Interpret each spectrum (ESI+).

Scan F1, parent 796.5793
{124.9980, 4}
{146.9816, 9}
{164.0053, 6}
{184.0726, 100} (C5H15NO4P+)
{185.0751, 11}
{337.2776, 5}
{457.2271, 4}
{503.3449, 5}
{597.4963, 4} (C36H70O4P+)
{655.5660, 4}
{745.4637, 5}
{755.4880, 7}
{793.4681, 5}
{793.5413, 4}
Ion formula probably C45H83NO8P+. Eluted at 13.7 min.

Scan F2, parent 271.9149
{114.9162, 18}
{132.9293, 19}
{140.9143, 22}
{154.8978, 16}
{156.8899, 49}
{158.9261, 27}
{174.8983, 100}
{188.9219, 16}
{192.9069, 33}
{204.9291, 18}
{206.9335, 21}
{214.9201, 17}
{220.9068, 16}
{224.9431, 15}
Ion formula probably C4H5Cl2NNaO5S+. Eluted at 16.5 min.

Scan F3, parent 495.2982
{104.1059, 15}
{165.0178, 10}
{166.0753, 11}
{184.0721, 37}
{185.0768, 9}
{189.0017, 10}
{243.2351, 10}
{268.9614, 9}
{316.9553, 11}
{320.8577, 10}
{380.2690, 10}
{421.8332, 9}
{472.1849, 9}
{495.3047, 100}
Small ions: 104.1059 C5H14NO+. No formula scored well. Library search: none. Eluted at 12.9 min.

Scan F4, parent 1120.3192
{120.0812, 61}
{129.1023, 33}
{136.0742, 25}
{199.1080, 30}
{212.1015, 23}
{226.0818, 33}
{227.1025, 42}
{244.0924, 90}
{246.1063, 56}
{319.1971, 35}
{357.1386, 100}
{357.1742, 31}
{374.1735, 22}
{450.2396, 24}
Small ions: 120.0812 C8H10N+. No formula scored well. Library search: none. Eluted at 7.0 min.

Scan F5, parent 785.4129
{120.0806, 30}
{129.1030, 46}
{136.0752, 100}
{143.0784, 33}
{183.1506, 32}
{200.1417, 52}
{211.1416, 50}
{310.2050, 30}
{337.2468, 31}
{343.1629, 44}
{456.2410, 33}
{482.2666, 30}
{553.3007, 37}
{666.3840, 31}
Small ions: 120.0806 C8H10N+. No formula scored well. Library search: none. Eluted at 6.3 min.

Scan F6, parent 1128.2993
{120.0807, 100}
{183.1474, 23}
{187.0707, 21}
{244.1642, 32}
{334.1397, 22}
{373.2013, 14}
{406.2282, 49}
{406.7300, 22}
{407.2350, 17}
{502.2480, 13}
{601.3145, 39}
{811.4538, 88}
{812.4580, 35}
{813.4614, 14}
Small ions: 120.0807 C8H10N+. No formula scored well. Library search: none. Eluted at 6.4 min.

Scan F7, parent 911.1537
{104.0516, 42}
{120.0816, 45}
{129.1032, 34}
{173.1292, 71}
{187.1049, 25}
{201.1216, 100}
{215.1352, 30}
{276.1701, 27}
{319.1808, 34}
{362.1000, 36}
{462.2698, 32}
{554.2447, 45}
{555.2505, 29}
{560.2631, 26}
Small ions: 120.0816 C8H10N+. No formula scored well. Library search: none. Eluted at 6.0 min.

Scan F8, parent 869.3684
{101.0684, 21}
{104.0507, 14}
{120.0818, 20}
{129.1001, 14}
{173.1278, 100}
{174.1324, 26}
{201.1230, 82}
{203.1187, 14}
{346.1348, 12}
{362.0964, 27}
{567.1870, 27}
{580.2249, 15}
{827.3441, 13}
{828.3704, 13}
Small ions: 120.0818 C8H10N+. No formula scored well. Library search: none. Eluted at 6.4 min.

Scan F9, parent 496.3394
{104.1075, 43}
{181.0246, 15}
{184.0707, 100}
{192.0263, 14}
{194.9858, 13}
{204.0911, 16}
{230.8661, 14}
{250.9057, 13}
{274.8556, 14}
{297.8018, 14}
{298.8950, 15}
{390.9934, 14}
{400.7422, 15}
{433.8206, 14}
Ion formula probably C24H51NO7P+. Much of the strong signal is not assigned to this ion. Eluted at 16.4 min.

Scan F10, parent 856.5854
{157.1026, 5}
{176.9956, 5} (C5H6O5P+)
{184.0729, 100} (C5H15NO4P+)
{185.0816, 10} (C9H13O4+)
{244.0083, 5}
{262.1252, 4}
{283.0186, 9}
{597.4888, 6}
{670.4855, 5}
{671.5073, 5} (C45H67O4+)
{675.5414, 5}
{854.2346, 4}
{854.5701, 5}
{856.5832, 17} (C50H83NO8P+ precursor)
Likely formula C50H82NO8P ([M+H]+, ion C50H83NO8P+). Likely class: Glycerophospholipids. (p = 0.90). Eluted at 13.1 min.

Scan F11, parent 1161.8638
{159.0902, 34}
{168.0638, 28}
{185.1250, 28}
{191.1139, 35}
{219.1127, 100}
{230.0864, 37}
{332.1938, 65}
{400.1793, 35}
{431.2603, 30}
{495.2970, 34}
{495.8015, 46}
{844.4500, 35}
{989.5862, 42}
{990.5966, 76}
No formula scored well. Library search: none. Eluted at 7.5 min.

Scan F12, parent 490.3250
{104.1098, 9}
{201.0347, 9}
{289.6836, 9}
{293.8172, 9}
{309.0228, 9}
{323.9095, 9}
{367.3211, 11}
{368.3369, 9}
{429.2796, 11}
{430.2742, 17}
{447.2822, 100} (C21H45NaO6P+ (C2H5N lost))
{448.2890, 30}
{455.1978, 12}
{463.2497, 11}
Probably LPE O-18:0, C23H50NO6P, as [M+Na]+. A better scan would help confirm this. (p = 0.73). Eluted at 9.5 min.

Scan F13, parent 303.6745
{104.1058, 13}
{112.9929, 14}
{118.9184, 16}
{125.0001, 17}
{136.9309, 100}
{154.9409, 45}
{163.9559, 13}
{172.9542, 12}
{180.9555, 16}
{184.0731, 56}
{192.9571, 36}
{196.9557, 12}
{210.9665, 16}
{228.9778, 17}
No formula scored well. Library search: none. Eluted at 9.6 min.

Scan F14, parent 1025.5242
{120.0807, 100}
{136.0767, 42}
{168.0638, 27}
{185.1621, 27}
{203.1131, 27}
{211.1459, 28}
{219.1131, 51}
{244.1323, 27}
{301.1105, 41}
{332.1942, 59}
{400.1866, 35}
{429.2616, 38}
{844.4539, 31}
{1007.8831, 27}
Small ions: 136.0767 C8H10NO+, 120.0807 C8H10N+. No formula scored well. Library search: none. Eluted at 7.7 min.

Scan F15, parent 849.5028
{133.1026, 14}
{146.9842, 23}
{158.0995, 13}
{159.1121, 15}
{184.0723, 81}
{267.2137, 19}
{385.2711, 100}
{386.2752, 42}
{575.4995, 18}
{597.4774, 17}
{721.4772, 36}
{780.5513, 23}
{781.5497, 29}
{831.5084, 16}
No formula scored well. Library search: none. Eluted at 13.4 min.

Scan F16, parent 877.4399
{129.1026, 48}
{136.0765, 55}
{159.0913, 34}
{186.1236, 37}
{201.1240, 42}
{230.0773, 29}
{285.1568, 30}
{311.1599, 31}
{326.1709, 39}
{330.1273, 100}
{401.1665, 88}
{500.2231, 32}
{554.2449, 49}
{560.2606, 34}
Small ions: 136.0765 C8H10NO+. No formula scored well. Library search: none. Eluted at 6.1 min.

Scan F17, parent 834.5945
{146.9815, 9}
{184.0727, 100} (C5H15NO4P+)
{185.0756, 10}
{385.2672, 4}
{649.5245, 7}
{650.5250, 4}
{651.5329, 11}
{652.5134, 5}
{652.6040, 4}
{773.5065, 7}
{775.5172, 11}
{831.5714, 6}
{832.5790, 7}
{834.5954, 11} (C48H85NO8P+ precursor)
Likely formula C48H84NO8P ([M+H]+, ion C48H85NO8P+). Likely class: Glycerophospholipids. (p = 0.76). Eluted at 13.1 min.

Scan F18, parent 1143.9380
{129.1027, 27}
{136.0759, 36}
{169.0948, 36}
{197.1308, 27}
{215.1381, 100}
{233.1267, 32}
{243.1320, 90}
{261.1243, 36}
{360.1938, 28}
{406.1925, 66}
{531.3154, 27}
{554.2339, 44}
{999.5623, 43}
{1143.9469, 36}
No formula scored well. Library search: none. Eluted at 6.1 min.

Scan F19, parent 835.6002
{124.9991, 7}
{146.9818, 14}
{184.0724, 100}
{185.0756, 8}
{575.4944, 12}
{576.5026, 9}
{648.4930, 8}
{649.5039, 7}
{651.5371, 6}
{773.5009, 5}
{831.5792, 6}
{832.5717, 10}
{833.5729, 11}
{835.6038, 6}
Ion formula probably C48H85NO8P+. The selected precursor is its M+1 isotope peak. (p = 0.56). Eluted at 13.5 min.

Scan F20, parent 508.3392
{104.1071, 17} (C5H14NO+)
{125.0002, 9} (C2H6O4P+)
{136.9286, 6}
{146.9801, 7}
{154.9418, 7}
{184.0734, 100} (C5H15NO4P+)
{185.0763, 10}
{325.2697, 6}
{337.2710, 13} (C21H37O3+)
{431.1819, 10}
{450.1989, 6}
{490.3268, 6} (C25H49NO6P+ (H2O lost))
{506.3558, 10}
{508.3389, 19} (C25H51NO7P+ precursor)
Probably LPC 17:1, C25H50NO7P, as [M+H]+. (p = 0.76). Eluted at 8.6 min.

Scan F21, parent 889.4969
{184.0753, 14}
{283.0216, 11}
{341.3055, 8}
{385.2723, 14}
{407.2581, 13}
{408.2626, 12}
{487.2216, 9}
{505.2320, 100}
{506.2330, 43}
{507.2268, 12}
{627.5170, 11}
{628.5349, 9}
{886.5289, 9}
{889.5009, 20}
No formula scored well. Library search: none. Eluted at 13.3 min.

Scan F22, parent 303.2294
{91.0529, 47}
{105.0700, 100} (C8H9+)
{107.0850, 86} (C8H11+)
{109.0997, 55}
{117.0697, 52} (C9H9+)
{119.0850, 100} (C9H11+)
{121.1014, 77} (C9H13+)
{131.0848, 59} (C10H11+)
{133.0998, 83} (C10H13+)
{143.0854, 43}
{147.1162, 73} (C11H15+)
{149.1291, 47}
{161.1342, 75}
{203.1423, 50}
Tentatively the lipid FA 18:2 (C18H32O2, [M+Na]+). Another ion of the same compound would help confirm this. (p = 0.51). Eluted at 10.9 min.

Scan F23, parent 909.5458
{158.9645, 5}
{269.2263, 4} (C20H29+)
{283.0182, 100} (C6H13NaO9P+)
{284.0198, 9}
{285.0293, 5}
{286.9888, 6}
{341.3017, 7} (C21H41O3+)
{443.2520, 4}
{627.5244, 7}
{628.5322, 5}
{649.5175, 16}
{650.5103, 5}
{907.5164, 6}
{909.5494, 23} (C47H83NaO13P+ precursor)
Tentatively the lipid PI 38:4 (C47H83O13P, [M+Na]+). (p = 0.50). Eluted at 16.3 min.

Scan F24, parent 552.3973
{104.1068, 12} (C5H14NO+)
{136.9323, 6}
{181.0225, 5}
{184.0727, 100} (C5H15NO4P+)
{185.0798, 6} (C9H13O4+)
{220.0340, 4}
{258.1078, 11} (C8H21NO6P+)
{259.1175, 5}
{367.3207, 5} (C23H43O3+)
{467.9042, 4}
{477.2317, 6}
{497.5564, 5}
{534.3901, 5} (C28H57NO6P+ (H2O lost))
{550.3846, 14}
Tentatively the lipid LPC 20:0 (C28H58NO7P, [M+H]+). A better scan would help confirm this. (p = 0.56). Eluted at 9.7 min.

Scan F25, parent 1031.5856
{120.0797, 24} (C8H10N+)
{208.0645, 15} (C7H14NO4S+)
{337.2567, 25}
{462.1854, 16}
{462.2693, 100}
{463.2689, 45}
{464.2698, 22}
{480.2725, 59}
{481.2811, 22}
{498.2865, 35}
{542.2355, 24}
{554.2453, 28}
{663.3163, 16}
{782.4048, 15}
Ion formula probably C52H91N2O14S2+. (p = 0.89). Eluted at 6.0 min.

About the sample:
Species: Mus musculus
Mass spectrometer: maXis
Preparation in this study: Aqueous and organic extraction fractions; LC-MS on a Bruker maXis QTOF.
Sample metadata: extract: aqueous
Title: Mouse dataset
Tags: Mouse
